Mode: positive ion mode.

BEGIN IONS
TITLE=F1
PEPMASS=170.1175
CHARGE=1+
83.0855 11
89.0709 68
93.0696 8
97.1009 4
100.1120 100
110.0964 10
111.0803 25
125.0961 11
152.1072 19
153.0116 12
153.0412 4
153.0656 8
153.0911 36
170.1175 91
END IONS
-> Ion C9H16NO2+, likely [M+H]+ of C9H15NO2; structure open. (p = 0.85). Retention 0.8 min.
Annotated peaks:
- 83.0855 C6H11+ (C3H5NO2 lost)
- 93.0696 C7H9+ (C2H7NO2 lost)
- 97.1009 C7H13+ (C2H3NO2 lost)
- 100.1120 C6H14N+ (C3H2O2 lost)
- 110.0964 C7H12N+ (C2H4O2 lost)
- 111.0803 C7H11O+ (C2H5NO lost)
- 125.0961 C8H13O+ (CH3NO lost)
- 152.1072 C9H14NO+ (H2O lost)
- 153.0911 C9H13O2+ (NH3 lost)
- 170.1175 C9H16NO2+ precursor

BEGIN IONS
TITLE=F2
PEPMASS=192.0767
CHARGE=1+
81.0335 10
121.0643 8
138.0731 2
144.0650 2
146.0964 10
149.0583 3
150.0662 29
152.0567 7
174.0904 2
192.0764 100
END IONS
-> Ion C9H10N3O2+, likely [M+H]+ of C9H9N3O2; structure open. (p = 0.85). Retention 0.8 min.
Candidates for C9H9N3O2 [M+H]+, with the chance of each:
- CC(=O)Cc1cnc2cc[nH]c(=O)n12 (in silico), p=0.14
- N-(2-oxo-1,3-dihydrobenzimidazol-5-yl)acetamide, CC(=O)Nc1ccc2[nH]c(=O)[nH]c2c1, p=0.03
- something else, p=0.83
Annotated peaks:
- 81.0335 C5H5O+
- 121.0643 C8H9O+ (CHN3O lost)
- 149.0583 C7H7N3O+•
- 150.0662 C7H8N3O+ (C2H2O lost)
- 192.0764 C9H10N3O2+ precursor

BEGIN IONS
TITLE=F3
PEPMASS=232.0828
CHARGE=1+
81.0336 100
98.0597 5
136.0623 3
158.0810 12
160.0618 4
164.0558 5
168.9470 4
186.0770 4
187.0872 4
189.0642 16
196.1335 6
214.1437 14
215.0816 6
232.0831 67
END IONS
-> [M+H]+ of C10H9N5O2; a weak lead is N2-(Furan-2-yl)methyl-guanine, O=c1[nH]c(NCc2ccco2)nc2nc[nH]c12 or something close to it. A better scan would help confirm this. (p = 0.60). Retention 0.8 min.
Candidates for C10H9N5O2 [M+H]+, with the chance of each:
- N2-(Furan-2-yl)methyl-guanine, O=c1[nH]c(NCc2ccco2)nc2nc[nH]c12, p=0.37
- 6-(furan-2-ylmethoxy)-7H-purin-2-amine, Nc1nc(OCc2ccco2)c2[nH]cnc2n1, p=0.14
- something else, p=0.49
Annotated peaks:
- 81.0336 C5H5O+
- 164.0558 C6H6N5O+ (C4H4O lost)
- 186.0770 C9H8N5+ (CH2O2 lost)
- 189.0642 C8H7N5O+•
- 232.0831 C10H10N5O2+ precursor

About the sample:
Species: Homo sapiens
Instrument: Q Exactive
Sample metadata: treatment: tobramycin; extract: methanol, then water/methanol 4:1; clinical group: cystic fibrosis; material: sputum; method: HILIC positive DDA Q Exactive; aspergillus reads: present
Study: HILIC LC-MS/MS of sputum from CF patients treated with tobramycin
